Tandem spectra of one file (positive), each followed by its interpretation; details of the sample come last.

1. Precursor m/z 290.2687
57.0704 64 C4H9+
65.0471 53
127.1385 61
203.9334 62
228.2327 643 C14H30NO+ (C2H6O2 lost)
290.2686 999 C16H36NO3+ (precursor)
Interpretation: Likely formula C16H35NO3 ([M+H]+, ion C16H36NO3+). Estimated probability 0.78. RT 132 s.
Possible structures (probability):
  0.21 2-[decyl-[2-(2-hydroxyethoxy)ethyl]amino]ethanol, CCCCCCCCCCN(CCO)CCOCCO as [M+H]+
  0.07 N,N-bis(2-hydroxyethyl)dodecan-1-amine oxide, CCCCCCCCCCCC[N+]([O-])(CCO)CCO as [M+H]+
  0.05 decyl-tris(2-hydroxyethyl)azanium, CCCCCCCCCC[N+](CCO)(CCO)CCO as [M]+
  0.67 other

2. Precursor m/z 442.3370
57.0340 75 C3H5O+
59.0496 999 C3H7O+
117.0909 450 C6H13O2+
175.1330 143 C9H19O3+
Interpretation: [M+NH4]+ of C21H44O8, probably PPG (7), CC(O)COC(C)COC(C)COC(C)COC(C)COC(C)COC(C)CO. Likely class: Organooxygen compounds. Estimated probability 0.86. RT 134 s.
Possible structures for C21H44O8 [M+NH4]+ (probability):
  0.86 PPG (7), CC(O)COC(C)COC(C)COC(C)COC(C)COC(C)COC(C)CO
  0.03 CC(O)COCC(C)OCC(C)OCC(C)OCC(C)OCC(C)OCC(C)O
  0.11 other

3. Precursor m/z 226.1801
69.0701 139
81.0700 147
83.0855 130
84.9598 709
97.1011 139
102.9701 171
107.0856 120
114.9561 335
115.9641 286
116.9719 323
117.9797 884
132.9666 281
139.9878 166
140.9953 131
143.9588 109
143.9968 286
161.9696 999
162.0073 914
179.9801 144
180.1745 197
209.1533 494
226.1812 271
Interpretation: Composition C13H24NO2+; not identified further. This scan alone may not settle the call. Some main peaks are unassigned, so the spectrum may be mixed. RT 134 s.

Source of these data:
Acquired on: Q Exactive
Run type: blank
Method: C18 RP-UHPLC Q Exactive positive
Study: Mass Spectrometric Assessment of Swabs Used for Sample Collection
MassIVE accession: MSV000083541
